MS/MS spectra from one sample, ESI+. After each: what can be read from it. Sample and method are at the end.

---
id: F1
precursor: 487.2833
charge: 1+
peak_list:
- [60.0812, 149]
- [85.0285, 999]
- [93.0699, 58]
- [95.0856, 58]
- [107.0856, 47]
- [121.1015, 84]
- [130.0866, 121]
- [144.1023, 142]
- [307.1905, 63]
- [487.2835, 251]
By mass alone: 144.1023 C7H14NO2+, 130.0866 C6H12NO2+, 121.1015 C9H13+, 95.0856 C7H11+, 93.0699 C7H9+, 85.0285 C4H5O2+, 60.0812 C3H10N+. Candidate ion formulas, none certain: C24H43N2O6S+ (score 0.16, explains 96%). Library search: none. It comes off at 3.6 min.

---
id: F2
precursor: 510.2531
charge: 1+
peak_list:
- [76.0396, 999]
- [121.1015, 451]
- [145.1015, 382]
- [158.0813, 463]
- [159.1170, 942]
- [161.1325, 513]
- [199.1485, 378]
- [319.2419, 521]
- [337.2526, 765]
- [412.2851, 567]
Ion formula probably C26H40NO7S+. It comes off at 3.7 min.
Fragment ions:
- m/z 76.0396 C2H6NO2+
- m/z 121.1015 C9H13+
- m/z 145.1015 C11H13+
- m/z 158.0813 C7H12NO3+
- m/z 159.1170 C12H15+
- m/z 161.1325 C12H17+
- m/z 199.1485 C15H19+
- m/z 319.2419 C24H31+ (loss of C2H9NO7S)
- m/z 337.2526 C24H33O+ (loss of C2H7NO6S)
- m/z 412.2851 C26H38NO3+ (loss of H2O4S)

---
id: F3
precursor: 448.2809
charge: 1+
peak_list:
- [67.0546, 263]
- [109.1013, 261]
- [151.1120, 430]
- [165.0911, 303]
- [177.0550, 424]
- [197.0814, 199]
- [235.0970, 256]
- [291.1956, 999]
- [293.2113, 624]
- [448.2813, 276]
Ion formula probably C24H38N3O5+. It comes off at 3.6 min.
Fragment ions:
- m/z 67.0546 C5H7+
- m/z 109.1013 C8H13+
- m/z 151.1120 C10H15O+
- m/z 165.0911 C10H13O2+
- m/z 177.0550 C10H9O3+
- m/z 197.0814 C10H13O4+
- m/z 235.0970 C13H15O4+
- m/z 291.1956 C18H27O3+ (loss of C6H11N3O2)
- m/z 293.2113 C18H29O3+ (loss of C6H9N3O2)
- m/z 448.2813 C24H38N3O5+ (precursor)

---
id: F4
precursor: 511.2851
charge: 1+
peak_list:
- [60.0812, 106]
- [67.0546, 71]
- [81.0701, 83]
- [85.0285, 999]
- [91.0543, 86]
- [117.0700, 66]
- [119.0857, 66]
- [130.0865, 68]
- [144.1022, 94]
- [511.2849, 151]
By mass alone: 144.1022 C7H14NO2+, 130.0865 C6H12NO2+, 119.0857 C9H11+, 117.0700 C9H9+, 91.0543 C7H7+, 85.0285 C4H5O2+, 81.0701 C6H9+, 67.0546 C5H7+, 60.0812 C3H10N+. Candidate ion formulas, none certain: C26H43N2O6S+ (score 0.10, explains 100%). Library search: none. It comes off at 3.5 min.

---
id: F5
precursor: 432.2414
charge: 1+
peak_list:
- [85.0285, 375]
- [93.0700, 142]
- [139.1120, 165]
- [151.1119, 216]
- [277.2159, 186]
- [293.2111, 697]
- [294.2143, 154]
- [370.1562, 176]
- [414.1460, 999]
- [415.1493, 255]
Ion formula probably C21H38NO6S+. This scan alone may not settle the call. It comes off at 3.4 min.
Fragment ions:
- m/z 85.0285 C4H5O2+
- m/z 93.0700 C7H9+
- m/z 139.1120 C9H15O+
- m/z 151.1119 C10H15O+
- m/z 277.2159 C18H29O2+ (loss of C3H9NO4S)
- m/z 293.2111 C18H29O3+ (loss of C3H9NO3S)

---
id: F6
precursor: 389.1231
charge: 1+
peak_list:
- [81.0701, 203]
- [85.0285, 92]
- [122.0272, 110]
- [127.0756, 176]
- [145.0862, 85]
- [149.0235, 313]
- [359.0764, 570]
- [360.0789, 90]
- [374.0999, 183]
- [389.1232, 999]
Likely formula C20H20O8 ([M+H]+, ion C20H21O8+). It comes off at 3.6 min.
Fragment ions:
- m/z 81.0701 C6H9+
- m/z 85.0285 C4H5O2+
- m/z 127.0756 C7H11O2+
- m/z 145.0862 C7H13O3+
- m/z 149.0235 C8H5O3+
- m/z 359.0764 C18H15O8+ (loss of C2H6)
- m/z 374.0999 C19H18O8+•
- m/z 389.1232 C20H21O8+ (precursor)

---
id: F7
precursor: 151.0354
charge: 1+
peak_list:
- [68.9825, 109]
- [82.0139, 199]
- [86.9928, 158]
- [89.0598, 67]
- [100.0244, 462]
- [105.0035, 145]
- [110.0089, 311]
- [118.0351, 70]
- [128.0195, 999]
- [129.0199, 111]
Probably not a sample metabolite as such: magnesium adduct ion, MgC5H7N2O2+. It comes off at 3.6 min.

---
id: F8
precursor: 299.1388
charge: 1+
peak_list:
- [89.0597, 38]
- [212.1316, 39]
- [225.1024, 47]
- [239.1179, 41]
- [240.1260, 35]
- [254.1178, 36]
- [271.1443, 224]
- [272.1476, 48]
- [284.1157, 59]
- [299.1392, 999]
Likely formula C17H18N2O3 ([M+H]+, ion C17H19N2O3+). This scan alone may not settle the call. It comes off at 3.8 min.
Fragment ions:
- m/z 212.1316 C14H16N2+•
- m/z 225.1024 C14H13N2O+ (loss of C3H6O2)
- m/z 239.1179 C15H15N2O+ (loss of C2H4O2)
- m/z 240.1260 C15H16N2O+•
- m/z 254.1178 C16H16NO2+ (loss of CH3NO)
- m/z 271.1443 C16H19N2O2+ (loss of CO)
- m/z 284.1157 C16H16N2O3+•
- m/z 299.1392 C17H19N2O3+ (precursor)

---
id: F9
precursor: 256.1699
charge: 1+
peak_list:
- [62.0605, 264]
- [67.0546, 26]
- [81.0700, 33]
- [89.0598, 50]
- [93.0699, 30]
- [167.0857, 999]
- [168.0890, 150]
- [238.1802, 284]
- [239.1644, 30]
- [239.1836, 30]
Ion formula probably C17H22NO+. It comes off at 3.4 min.
Fragment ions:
- m/z 62.0605 C2H8NO+ (loss of C15H14)
- m/z 167.0857 C13H11+ (loss of C4H11NO)

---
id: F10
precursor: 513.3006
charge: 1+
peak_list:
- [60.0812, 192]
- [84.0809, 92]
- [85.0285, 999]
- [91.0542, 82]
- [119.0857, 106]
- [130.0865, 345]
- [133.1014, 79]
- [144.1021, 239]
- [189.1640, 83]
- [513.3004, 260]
By mass alone: 144.1021 C7H14NO2+, 133.1014 C10H13+, 130.0865 C6H12NO2+, 119.0857 C9H11+, 91.0542 C7H7+, 85.0285 C4H5O2+, 84.0809 C5H10N+, 60.0812 C3H10N+. Candidate ion formulas, none certain: C26H45N2O6S+ (score 0.12, explains 97%). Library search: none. It comes off at 3.8 min.

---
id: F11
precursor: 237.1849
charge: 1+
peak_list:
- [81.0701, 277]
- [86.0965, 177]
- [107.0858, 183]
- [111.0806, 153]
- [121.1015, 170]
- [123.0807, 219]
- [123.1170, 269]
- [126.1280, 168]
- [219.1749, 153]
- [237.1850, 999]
Neutral losses: H2O to 219.1749. By mass alone: 123.1170 C9H15+, 123.0807 C8H11O+, 121.1015 C9H13+, 111.0806 C7H11O+, 107.0858 C8H11+, 86.0965 C5H12N+, 81.0701 C6H9+. No formula scored well. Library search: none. It comes off at 3.8 min.

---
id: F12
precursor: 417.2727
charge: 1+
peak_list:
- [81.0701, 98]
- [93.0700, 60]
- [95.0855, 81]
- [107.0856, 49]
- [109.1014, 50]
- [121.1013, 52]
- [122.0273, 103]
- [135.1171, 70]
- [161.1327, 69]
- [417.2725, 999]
Likely formula C22H38N2O4 ([M+Na]+, ion C22H38N2NaO4+). Another ion of the same compound would help confirm this. It comes off at 3.9 min.
Fragment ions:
- m/z 81.0701 C6H9+
- m/z 93.0700 C7H9+
- m/z 95.0855 C7H11+
- m/z 107.0856 C8H11+
- m/z 109.1014 C8H13+
- m/z 121.1013 C9H13+
- m/z 135.1171 C10H15+
- m/z 161.1327 C12H17+
- m/z 417.2725 C22H38N2NaO4+ (precursor)

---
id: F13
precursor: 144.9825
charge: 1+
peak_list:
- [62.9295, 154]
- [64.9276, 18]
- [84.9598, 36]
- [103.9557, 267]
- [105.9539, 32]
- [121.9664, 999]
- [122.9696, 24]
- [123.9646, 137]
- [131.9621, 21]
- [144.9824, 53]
Likely inorganic or metal-containing ion. It comes off at 3.5 min.

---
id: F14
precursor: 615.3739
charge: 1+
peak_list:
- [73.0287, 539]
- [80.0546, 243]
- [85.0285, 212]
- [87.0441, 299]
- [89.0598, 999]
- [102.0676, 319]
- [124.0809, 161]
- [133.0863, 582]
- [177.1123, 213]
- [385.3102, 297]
Ion formula probably C32H55O11+. It comes off at 3.9 min.
Fragment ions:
- m/z 73.0287 C3H5O2+
- m/z 85.0285 C4H5O2+
- m/z 87.0441 C4H7O2+
- m/z 89.0598 C4H9O2+
- m/z 133.0863 C6H13O3+
- m/z 177.1123 C8H17O4+
- m/z 385.3102 C26H41O2+

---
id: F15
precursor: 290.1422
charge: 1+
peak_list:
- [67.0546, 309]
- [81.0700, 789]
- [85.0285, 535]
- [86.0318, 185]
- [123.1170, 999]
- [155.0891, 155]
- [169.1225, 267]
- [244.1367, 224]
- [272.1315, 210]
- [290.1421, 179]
Likely formula C13H23NO4S ([M+H]+, ion C13H24NO4S+). It comes off at 3.5 min.
Fragment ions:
- m/z 67.0546 C5H7+
- m/z 81.0700 C6H9+
- m/z 85.0285 C4H5O2+
- m/z 123.1170 C9H15+ (loss of C4H9NO4S)
- m/z 155.0891 C9H15S+ (loss of C4H9NO4)
- m/z 169.1225 C10H17O2+ (loss of C3H7NO2S)
- m/z 244.1367 C12H22NO2S+ (loss of CH2O2)
- m/z 272.1315 C13H22NO3S+ (loss of H2O)
- m/z 290.1421 C13H24NO4S+ (precursor)

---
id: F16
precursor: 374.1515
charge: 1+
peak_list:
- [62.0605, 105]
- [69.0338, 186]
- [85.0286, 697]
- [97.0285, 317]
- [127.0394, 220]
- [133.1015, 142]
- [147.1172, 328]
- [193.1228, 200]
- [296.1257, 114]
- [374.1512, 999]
Candidate ion formulas, none certain: C19H21FN3O4+ (score 0.74, explains 88%). Top candidate: [M+H]+ of C19H20FN3O4. Assuming C19H21FN3O4+: peaks explained: 193.1228 C12H17O2+, 147.1172 C11H15+, 133.1015 C10H13+, 97.0285 C5H5O2+, 85.0286 C4H5O2+, 69.0338 C4H5O+, 62.0605 C2H8NO+. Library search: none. It comes off at 3.5 min.

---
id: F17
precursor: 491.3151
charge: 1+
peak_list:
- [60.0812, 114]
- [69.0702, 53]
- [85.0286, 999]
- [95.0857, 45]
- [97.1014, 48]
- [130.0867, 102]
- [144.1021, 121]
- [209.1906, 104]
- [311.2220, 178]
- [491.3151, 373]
By mass alone: 144.1021 C7H14NO2+, 130.0867 C6H12NO2+, 85.0286 C4H5O2+, 69.0702 C5H9+, 60.0812 C3H10N+. No formula scored well. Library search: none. It comes off at 3.9 min.

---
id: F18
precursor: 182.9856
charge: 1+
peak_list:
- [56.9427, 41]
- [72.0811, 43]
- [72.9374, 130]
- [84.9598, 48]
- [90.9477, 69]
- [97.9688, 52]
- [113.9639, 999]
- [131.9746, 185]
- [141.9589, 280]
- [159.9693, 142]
Likely inorganic or metal-containing ion. It comes off at 3.6 min.

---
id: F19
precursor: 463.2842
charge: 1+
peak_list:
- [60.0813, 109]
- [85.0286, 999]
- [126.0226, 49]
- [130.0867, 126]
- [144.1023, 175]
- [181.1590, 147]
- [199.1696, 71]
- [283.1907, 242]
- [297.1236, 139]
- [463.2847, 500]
By mass alone: 144.1023 C7H14NO2+, 130.0867 C6H12NO2+, 85.0286 C4H5O2+, 60.0813 C3H10N+. Candidate ion formulas, none certain: C22H43N2O6S+ (score 0.27, explains 90%). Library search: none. It comes off at 3.5 min.

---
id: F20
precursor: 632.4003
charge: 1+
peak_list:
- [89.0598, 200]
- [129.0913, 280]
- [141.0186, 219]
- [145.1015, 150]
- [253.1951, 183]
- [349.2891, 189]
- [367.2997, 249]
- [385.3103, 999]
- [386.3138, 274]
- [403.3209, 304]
Likely formula C32H54O11 ([M+NH4]+, ion C32H58NO11+). Likely class: Steroids and steroid derivatives. It comes off at 3.9 min.
Fragment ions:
- m/z 89.0598 C4H9O2+
- m/z 129.0913 C7H13O2+
- m/z 141.0186 C6H5O4+
- m/z 145.1015 C11H13+
- m/z 253.1951 C19H25+
- m/z 403.3209 C26H43O3+

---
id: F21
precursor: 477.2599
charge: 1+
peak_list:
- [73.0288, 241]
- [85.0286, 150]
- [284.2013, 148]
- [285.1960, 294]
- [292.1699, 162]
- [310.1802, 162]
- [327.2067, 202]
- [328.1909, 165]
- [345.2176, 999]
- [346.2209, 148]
Likely formula C25H36N2O7 ([M+H]+, ion C25H37N2O7+). It comes off at 3.7 min.
Fragment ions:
- m/z 73.0288 C3H5O2+
- m/z 85.0286 C4H5O2+
- m/z 284.2013 C19H26NO+ (loss of C6H11NO6)
- m/z 285.1960 C18H25N2O+ (loss of C7H12O6)
- m/z 310.1802 C20H24NO2+ (loss of C5H13NO5)
- m/z 327.2067 C20H27N2O2+ (loss of C5H10O5)
- m/z 328.1909 C20H26NO3+ (loss of C5H11NO4)
- m/z 345.2176 C20H29N2O3+ (loss of C5H8O4)

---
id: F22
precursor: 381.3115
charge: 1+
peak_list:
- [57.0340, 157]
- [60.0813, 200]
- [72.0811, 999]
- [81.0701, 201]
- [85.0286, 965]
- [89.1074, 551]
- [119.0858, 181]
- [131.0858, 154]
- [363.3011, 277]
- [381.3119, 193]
Tentatively the lipid FA 18:3;O2 amide of putrescine (C22H40N2O3, [M+H]+). It comes off at 3.6 min.
Fragment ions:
- m/z 57.0340 C3H5O+
- m/z 60.0813 C3H10N+
- m/z 72.0811 C4H10N+
- m/z 81.0701 C6H9+
- m/z 85.0286 C4H5O2+
- m/z 89.1074 C4H13N2+
- m/z 119.0858 C9H11+
- m/z 131.0858 C10H11+
- m/z 363.3011 C22H39N2O2+ (loss of H2O)
- m/z 381.3119 C22H41N2O3+ (precursor)

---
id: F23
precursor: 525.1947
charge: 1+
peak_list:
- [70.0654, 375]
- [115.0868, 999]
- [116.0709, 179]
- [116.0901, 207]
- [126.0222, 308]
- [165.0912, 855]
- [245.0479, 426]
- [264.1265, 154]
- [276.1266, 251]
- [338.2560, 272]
Ion formula probably C21H37N2O9S2+. Another ion of the same compound would help confirm this. It comes off at 3.5 min.
Fragment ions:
- m/z 70.0654 C4H8N+
- m/z 115.0868 C5H11N2O+
- m/z 116.0709 C5H10NO2+
- m/z 126.0222 C2H8NO3S+
- m/z 165.0912 C10H13O2+
- m/z 245.0479 C10H13O5S+
- m/z 264.1265 C11H22NO4S+
- m/z 276.1266 C12H22NO4S+
- m/z 338.2560 C19H34N2O3+•

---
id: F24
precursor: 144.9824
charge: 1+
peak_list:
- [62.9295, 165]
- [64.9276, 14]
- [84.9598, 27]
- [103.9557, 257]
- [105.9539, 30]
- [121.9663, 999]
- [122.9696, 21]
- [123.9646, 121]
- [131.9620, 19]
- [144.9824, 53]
Likely inorganic or metal-containing ion. It comes off at 3.8 min.

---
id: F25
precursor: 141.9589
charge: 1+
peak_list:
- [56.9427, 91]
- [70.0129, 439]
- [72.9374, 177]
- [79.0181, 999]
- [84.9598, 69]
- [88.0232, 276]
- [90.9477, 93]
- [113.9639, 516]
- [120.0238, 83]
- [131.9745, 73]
Likely inorganic or metal-containing ion. It comes off at 3.7 min.

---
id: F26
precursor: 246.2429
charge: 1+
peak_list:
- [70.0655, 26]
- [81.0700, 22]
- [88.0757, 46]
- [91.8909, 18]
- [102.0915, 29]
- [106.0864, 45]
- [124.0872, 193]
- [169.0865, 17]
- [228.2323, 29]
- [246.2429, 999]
Ion formula C14H32NO2+; adduct and structure open. Likely class: Fatty Acyls. It comes off at 3.7 min.
Fragment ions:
- m/z 81.0700 C6H9+ (loss of C8H23NO2)
- m/z 228.2323 C14H30NO+ (loss of H2O)
- m/z 246.2429 C14H32NO2+ (precursor)

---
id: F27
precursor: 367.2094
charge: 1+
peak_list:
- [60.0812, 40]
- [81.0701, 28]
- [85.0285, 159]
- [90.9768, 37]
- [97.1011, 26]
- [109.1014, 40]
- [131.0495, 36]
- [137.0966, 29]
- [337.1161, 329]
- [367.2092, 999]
Ion formula probably C18H32NaO6+. This scan alone may not settle the call. It comes off at 3.7 min.

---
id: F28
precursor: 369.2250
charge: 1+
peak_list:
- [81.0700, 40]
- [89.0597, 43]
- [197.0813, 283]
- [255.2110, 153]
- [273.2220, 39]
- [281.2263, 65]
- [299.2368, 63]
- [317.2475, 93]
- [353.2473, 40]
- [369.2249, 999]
Tentatively the lipid FA 18:1;O4 (C18H34O6, [M+Na]+). Another ion of the same compound would help confirm this. It comes off at 3.7 min.
Fragment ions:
- m/z 81.0700 C6H9+
- m/z 89.0597 C4H9O2+
- m/z 197.0813 C10H13O4+ (loss of C8H21NaO2)
- m/z 369.2249 C18H34NaO6+ (precursor)

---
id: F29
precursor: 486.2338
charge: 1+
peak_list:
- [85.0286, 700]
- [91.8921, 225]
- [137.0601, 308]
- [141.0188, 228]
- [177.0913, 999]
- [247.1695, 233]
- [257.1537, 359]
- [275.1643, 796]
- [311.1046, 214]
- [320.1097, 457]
Likely formula C23H32O10 ([M+NH4]+, ion C23H36NO10+). It comes off at 3.7 min.
Fragment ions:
- m/z 85.0286 C4H5O2+
- m/z 137.0601 C8H9O2+
- m/z 141.0188 C6H5O4+
- m/z 177.0913 C11H13O2+
- m/z 247.1695 C16H23O2+
- m/z 257.1537 C17H21O2+
- m/z 275.1643 C17H23O3+
- m/z 320.1097 C13H20O9+•

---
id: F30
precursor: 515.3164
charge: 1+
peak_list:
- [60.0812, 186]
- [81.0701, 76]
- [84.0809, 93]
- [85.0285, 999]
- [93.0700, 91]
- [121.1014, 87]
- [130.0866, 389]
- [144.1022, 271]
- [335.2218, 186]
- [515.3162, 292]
By mass alone: 144.1022 C7H14NO2+, 130.0866 C6H12NO2+, 121.1014 C9H13+, 93.0700 C7H9+, 85.0285 C4H5O2+, 84.0809 C5H10N+, 81.0701 C6H9+, 60.0812 C3H10N+. Candidate ion formulas, none certain: C26H47N2O6S+ (score 0.16, explains 97%). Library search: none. It comes off at 4.0 min.

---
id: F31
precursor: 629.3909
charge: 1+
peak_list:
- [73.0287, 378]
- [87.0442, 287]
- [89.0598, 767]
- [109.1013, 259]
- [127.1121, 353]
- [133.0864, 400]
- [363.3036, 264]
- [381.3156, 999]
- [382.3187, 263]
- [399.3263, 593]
Likely formula C33H56O11 ([M+H]+, ion C33H57O11+). It comes off at 3.9 min.
Fragment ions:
- m/z 73.0287 C3H5O2+
- m/z 87.0442 C4H7O2+
- m/z 89.0598 C4H9O2+
- m/z 109.1013 C8H13+
- m/z 127.1121 C8H15O+
- m/z 133.0864 C6H13O3+
- m/z 399.3263 C27H43O2+

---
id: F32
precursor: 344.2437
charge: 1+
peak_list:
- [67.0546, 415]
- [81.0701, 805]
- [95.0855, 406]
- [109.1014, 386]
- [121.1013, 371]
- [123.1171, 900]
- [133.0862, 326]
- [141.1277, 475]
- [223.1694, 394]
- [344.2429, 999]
Likely formula C18H33NO5 ([M+H]+, ion C18H34NO5+). It comes off at 3.6 min.
Fragment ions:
- m/z 67.0546 C5H7+
- m/z 81.0701 C6H9+
- m/z 95.0855 C7H11+
- m/z 109.1014 C8H13+
- m/z 121.1013 C9H13+
- m/z 123.1171 C9H15+
- m/z 141.1277 C9H17O+
- m/z 223.1694 C14H23O2+ (loss of C4H11NO3)
- m/z 344.2429 C18H34NO5+ (precursor)

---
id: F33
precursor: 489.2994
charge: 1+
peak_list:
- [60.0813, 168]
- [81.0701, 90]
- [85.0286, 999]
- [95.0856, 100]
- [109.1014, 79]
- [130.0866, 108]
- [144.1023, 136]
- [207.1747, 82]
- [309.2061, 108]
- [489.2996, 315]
By mass alone: 144.1023 C7H14NO2+, 130.0866 C6H12NO2+, 109.1014 C8H13+, 95.0856 C7H11+, 85.0286 C4H5O2+, 81.0701 C6H9+, 60.0813 C3H10N+. Candidate ion formulas, none certain: C24H45N2O6S+ (score 0.34, explains 96%). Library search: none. It comes off at 3.7 min.

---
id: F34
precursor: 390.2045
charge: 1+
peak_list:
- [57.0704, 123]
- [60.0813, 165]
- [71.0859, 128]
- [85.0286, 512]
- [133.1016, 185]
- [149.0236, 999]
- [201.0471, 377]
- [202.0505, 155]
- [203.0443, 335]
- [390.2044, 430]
By mass alone: 133.1016 C10H13+, 85.0286 C4H5O2+, 71.0859 C5H11+, 60.0813 C3H10N+, 57.0704 C4H9+. Candidate ion formulas, none certain: C18H33NO6P+ (score 0.37, explains 87%). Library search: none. It comes off at 3.9 min.

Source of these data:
Organism or sample type: Homo sapiens
Acquired on: Q Exactive
Study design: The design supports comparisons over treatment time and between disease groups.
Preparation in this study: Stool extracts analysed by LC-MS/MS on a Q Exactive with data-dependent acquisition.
Sample metadata: material: feces; time: week 14; clinical group: Crohn's disease
Study: Untargeted Metabolomics Samples UCSD
Repository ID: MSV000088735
